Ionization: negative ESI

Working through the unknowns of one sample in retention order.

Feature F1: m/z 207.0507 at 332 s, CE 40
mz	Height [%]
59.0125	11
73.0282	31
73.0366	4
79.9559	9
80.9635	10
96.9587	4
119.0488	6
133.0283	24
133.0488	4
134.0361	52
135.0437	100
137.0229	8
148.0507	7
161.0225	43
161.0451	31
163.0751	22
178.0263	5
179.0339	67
The ion is C7H11O7-. This scan alone may not settle the call. The spectrum may be mixed.

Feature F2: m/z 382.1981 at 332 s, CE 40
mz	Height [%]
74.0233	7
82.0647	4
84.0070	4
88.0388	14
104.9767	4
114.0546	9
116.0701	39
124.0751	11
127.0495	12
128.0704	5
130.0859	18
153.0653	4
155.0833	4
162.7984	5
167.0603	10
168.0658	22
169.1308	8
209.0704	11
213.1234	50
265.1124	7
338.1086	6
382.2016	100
By mass alone: 116.0701 C5H10NO2-, 88.0388 C3H6NO2-, 84.0070 C3H2NO2-, 74.0233 C2H4NO2-. Formula: undetermined. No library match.

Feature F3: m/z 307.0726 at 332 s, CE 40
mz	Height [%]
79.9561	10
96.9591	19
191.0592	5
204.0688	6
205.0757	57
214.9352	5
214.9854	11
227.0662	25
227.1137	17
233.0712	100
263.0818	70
Precursor loses CO2 to 263.0818, C2H2O3 to 233.0712, SO3 to 227.1137. Formula: undetermined. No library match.

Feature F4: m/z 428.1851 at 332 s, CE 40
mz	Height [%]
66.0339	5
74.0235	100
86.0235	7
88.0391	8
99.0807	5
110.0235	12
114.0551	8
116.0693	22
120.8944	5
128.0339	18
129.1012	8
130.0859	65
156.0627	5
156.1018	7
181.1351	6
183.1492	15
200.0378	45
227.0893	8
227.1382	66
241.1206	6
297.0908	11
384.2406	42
By mass alone: 128.0339 C5H6NO3-, 116.0693 C5H10NO2-, 114.0551 C5H8NO2-, 110.0235 C5H4NO2-, 88.0391 C3H6NO2-, 86.0235 C3H4NO2-, 74.0235 C2H4NO2-. Commonly read as 74.0235 (glycinate), though other structures fit. Candidate ion formulas, none certain: C19H30N3O6S- (87% of fragment height). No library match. The spectrum may be mixed.

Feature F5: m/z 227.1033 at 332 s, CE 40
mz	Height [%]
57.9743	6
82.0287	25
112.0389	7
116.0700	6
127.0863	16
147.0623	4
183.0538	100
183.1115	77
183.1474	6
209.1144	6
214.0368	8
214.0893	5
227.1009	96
The ion is C10H15N2O4-. Likely class: Carboxylic acids and derivatives. This scan alone may not settle the call. Estimated probability 0.98.
Assigned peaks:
  m/z 82.0287 C4H4NO- loss of C6H11NO3
  m/z 112.0389 C5H6NO2- loss of C5H9NO2
  m/z 116.0700 C5H10NO2- loss of C5H5NO2
  m/z 127.0863 C6H11N2O- loss of C4H4O3
  m/z 183.1115 C9H15N2O2- loss of CO2
  m/z 227.1009 C10H15N2O4- precursor

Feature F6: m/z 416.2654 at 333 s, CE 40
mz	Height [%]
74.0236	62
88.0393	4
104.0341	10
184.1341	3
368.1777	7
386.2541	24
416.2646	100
Ion formula probably C21H38NO7-. This ion alone may not settle the call. Estimated probability 0.74.
Assigned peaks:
  m/z 74.0236 C2H4NO2-
  m/z 88.0393 C3H6NO2-
  m/z 104.0341 C3H6NO3-
  m/z 184.1341 C10H18NO2-
  m/z 386.2541 C20H36NO6- loss of CH2O
  m/z 416.2646 C21H38NO7- precursor

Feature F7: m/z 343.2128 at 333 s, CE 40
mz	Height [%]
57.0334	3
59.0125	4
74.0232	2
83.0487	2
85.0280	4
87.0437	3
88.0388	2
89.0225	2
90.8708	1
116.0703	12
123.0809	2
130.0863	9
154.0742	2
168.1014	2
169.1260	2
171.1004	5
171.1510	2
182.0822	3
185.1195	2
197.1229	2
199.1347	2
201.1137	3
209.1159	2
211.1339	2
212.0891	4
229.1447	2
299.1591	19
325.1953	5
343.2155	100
By mass alone: 116.0703 C5H10NO2-, 89.0225 C3H5O3-, 88.0388 C3H6NO2-, 87.0437 C4H7O2-, 74.0232 C2H4NO2-, 59.0125 C2H3O2-, 57.0334 C3H5O-. Candidate ion formulas, none certain: C19H27N4O2- (86% of fragment height). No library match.

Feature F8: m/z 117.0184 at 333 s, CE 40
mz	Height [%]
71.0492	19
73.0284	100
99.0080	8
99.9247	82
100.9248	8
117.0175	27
[M-H]- of C4H6O4; best candidate, uncertain: Succinic acid, O=C(O)CCC(=O)O. The spectrum may be mixed.

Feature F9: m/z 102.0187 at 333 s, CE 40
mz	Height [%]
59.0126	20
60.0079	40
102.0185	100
Ion formula probably C3H4NO3-. Estimated probability 0.83.
Assigned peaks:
  m/z 59.0126 C2H3O2- loss of HNCO
  m/z 60.0079 CH2NO2- loss of C2H2O
  m/z 102.0185 C3H4NO3- precursor

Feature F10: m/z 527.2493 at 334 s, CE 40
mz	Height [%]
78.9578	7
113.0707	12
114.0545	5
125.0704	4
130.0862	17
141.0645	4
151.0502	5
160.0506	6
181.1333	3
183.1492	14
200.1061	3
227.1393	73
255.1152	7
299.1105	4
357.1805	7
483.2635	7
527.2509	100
Ion C27H35N4O7-, likely [M-H]- of C27H36N4O7; structure open. Estimated probability 0.87.
Assigned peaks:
  m/z 113.0707 C5H9N2O-
  m/z 114.0545 C5H8NO2-
  m/z 125.0704 C6H9N2O-
  m/z 130.0862 C6H12NO2-
  m/z 141.0645 C6H9N2O2-
  m/z 151.0502 C7H7N2O2-
  m/z 160.0506 C8H6N3O-
  m/z 181.1333 C10H17N2O-
  m/z 183.1492 C10H19N2O-
  m/z 200.1061 C13H14NO-
  m/z 227.1393 C11H19N2O3-
  m/z 255.1152 C20H15-
  m/z 527.2509 C27H35N4O7- precursor

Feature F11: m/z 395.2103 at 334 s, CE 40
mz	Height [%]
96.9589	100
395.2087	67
Ion formula probably C18H35O7S-. Estimated probability 0.52.
Assigned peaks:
  m/z 96.9589 HO4S-
  m/z 395.2087 C18H35O7S- precursor
Candidates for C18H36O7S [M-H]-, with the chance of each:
  FA 18:0+2O+SO4, CCCCCCCCC(O)C(O)CCCCCCCC(=O)OS(=O)(=O)O (4%)
  9-hydroxy-10-sulfooxyoctadecanoic acid, CCCCCCCCC(OS(=O)(=O)O)C(O)CCCCCCCC(=O)O (4%)
  10-hydroxy-9-sulfooxyoctadecanoic acid, CCCCCCCCC(O)C(CCCCCCCC(=O)O)OS(=O)(=O)O (4%)
  other (88%)

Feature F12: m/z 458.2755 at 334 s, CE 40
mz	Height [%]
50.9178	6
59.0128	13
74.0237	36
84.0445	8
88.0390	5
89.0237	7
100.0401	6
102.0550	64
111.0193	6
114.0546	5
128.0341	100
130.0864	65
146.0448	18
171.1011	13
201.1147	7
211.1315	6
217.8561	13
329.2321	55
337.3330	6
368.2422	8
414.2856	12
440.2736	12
Precursor loses C5H7NO3 to 329.2321. By mass alone: 128.0341 C5H6NO3-, 102.0550 C4H8NO2-, 100.0401 C4H6NO2-, 89.0237 C3H5O3-, 88.0390 C3H6NO2-, 84.0445 C4H6NO-, 74.0237 C2H4NO2-, 59.0128 C2H3O2-. Commonly read as 74.0237 (glycinate), though other structures fit. Formula: undetermined. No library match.

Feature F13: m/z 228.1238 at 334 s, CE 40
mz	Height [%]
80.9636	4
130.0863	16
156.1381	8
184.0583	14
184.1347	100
Ion formula probably C11H18NO4-. This scan alone may not settle the call.

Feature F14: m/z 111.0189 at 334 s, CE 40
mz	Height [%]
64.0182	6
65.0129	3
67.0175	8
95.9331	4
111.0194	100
Ion formula probably C4H3N2O2-. This scan alone may not settle the call.

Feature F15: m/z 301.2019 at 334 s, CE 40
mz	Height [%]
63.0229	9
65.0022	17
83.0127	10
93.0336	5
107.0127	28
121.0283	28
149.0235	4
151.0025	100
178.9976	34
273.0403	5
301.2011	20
Ion formula probably C16H29O5-. The spectrum may be mixed.

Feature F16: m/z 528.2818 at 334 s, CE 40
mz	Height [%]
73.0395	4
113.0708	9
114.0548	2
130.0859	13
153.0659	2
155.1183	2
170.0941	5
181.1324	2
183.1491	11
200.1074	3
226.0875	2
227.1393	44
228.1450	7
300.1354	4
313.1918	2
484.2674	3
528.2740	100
[M-H]- of C27H39N5O6; a weak lead is CCC(C)C(NC(=O)C1CCCN1C(=O)C(Cc1ccccc1)NC(=O)C1CCCN1C(=O)CN)C(=O)O or something close to it. Estimated probability 0.52.
Assigned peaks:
  m/z 73.0395 C2H5N2O-
  m/z 113.0708 C5H9N2O-
  m/z 114.0548 C5H8NO2-
  m/z 130.0859 C6H12NO2-
  m/z 153.0659 C7H9N2O2-
  m/z 155.1183 C8H15N2O-
  m/z 181.1324 C10H17N2O-
  m/z 183.1491 C10H19N2O-
  m/z 200.1074 C13H14NO-
  m/z 227.1393 C11H19N2O3-
  m/z 528.2740 C27H38N5O6- precursor
Candidates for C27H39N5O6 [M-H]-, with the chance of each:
  CC(C)CC(NC(=O)C1CCCN1C(=O)C(Cc1ccccc1)NC(=O)C1CCCN1C(=O)CN)C(=O)O (16%)
  CCC(C)C(NC(=O)C1CCCN1C(=O)C(Cc1ccccc1)NC(=O)C1CCCN1C(=O)CN)C(=O)O (8%)
  other (76%)
